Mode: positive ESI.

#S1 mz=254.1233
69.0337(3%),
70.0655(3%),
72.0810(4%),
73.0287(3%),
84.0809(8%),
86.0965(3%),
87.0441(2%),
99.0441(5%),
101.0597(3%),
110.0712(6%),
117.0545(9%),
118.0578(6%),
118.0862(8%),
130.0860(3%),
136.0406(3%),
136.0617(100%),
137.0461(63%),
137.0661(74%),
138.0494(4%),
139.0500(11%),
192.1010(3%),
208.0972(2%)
Small ions: 118.0862 C5H12NO2+, 117.0545 C5H9O3+, 84.0809 C5H10N+. Formula: undetermined. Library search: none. Eluted at 22 s.

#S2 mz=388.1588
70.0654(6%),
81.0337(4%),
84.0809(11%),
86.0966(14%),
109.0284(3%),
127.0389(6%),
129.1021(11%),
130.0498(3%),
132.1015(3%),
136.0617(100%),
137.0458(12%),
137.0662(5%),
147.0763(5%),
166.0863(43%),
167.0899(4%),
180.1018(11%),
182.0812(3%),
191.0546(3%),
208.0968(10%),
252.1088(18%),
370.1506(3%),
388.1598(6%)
Ion C17H26NO9+, likely [M+H]+ of C17H25NO9; structure open. A better scan would help confirm this. Eluted at 23 s.
Fragment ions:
- 70.0654 C4H8N+
- 84.0809 C5H10N+
- 86.0966 C5H12N+
- 127.0389 C6H7O3+
- 137.0458 C7H7NO2+•
- 166.0863 C9H12NO2+
- 180.1018 C10H14NO2+
- 208.0968 C11H14NO3+ (C6H12O6 lost)
- 252.1088 C9H18NO7+ (C8H8O2 lost)
- 388.1598 C17H26NO9+ (precursor)

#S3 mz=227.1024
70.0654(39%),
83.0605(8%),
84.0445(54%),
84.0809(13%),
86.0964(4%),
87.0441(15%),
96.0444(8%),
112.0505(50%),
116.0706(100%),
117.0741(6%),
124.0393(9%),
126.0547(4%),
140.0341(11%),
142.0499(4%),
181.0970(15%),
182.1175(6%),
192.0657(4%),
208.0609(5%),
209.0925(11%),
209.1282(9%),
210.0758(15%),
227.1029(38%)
Ion C10H15N2O4+, likely [M+H]+ of C10H14N2O4; structure open. Class: Carboxylic acids and derivatives. Eluted at 22 s.
Candidates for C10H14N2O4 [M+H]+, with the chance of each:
- PyroGlu-Pro, O=C1CCC(C(=O)N2CCCC2C(=O)O)N1 (0.28)
- other (0.72)
Fragment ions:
- 70.0654 C4H8N+ (C6H7NO4 lost)
- 83.0605 C4H7N2+ (C6H8O4 lost)
- 84.0445 C4H6NO+ (C6H9NO3 lost)
- 84.0809 C5H10N+ (C5H5NO4 lost)
- 87.0441 C4H7O2+ (C6H8N2O2 lost)
- 96.0444 C5H6NO+ (C5H9NO3 lost)
- 116.0706 C5H10NO2+ (C5H5NO2 lost)
- 124.0393 C6H6NO2+ (C4H9NO2 lost)
- 140.0341 C6H6NO3+ (C4H9NO lost)
- 142.0499 C6H8NO3+ (C4H7NO lost)
- 181.0970 C9H13N2O2+ (CH2O2 lost)
- 192.0657 C10H10NO3+ (H2O + NH3 lost)
- 209.0925 C10H13N2O3+ (H2O lost)
- 210.0758 C10H12NO4+ (NH3 lost)
- 227.1029 C10H15N2O4+ (precursor)

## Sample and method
Organism: Mus musculus
Acquired on: Q Exactive
Run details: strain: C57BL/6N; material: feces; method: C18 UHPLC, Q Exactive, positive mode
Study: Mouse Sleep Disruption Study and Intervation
Tags: Sleep Disruption
MassIVE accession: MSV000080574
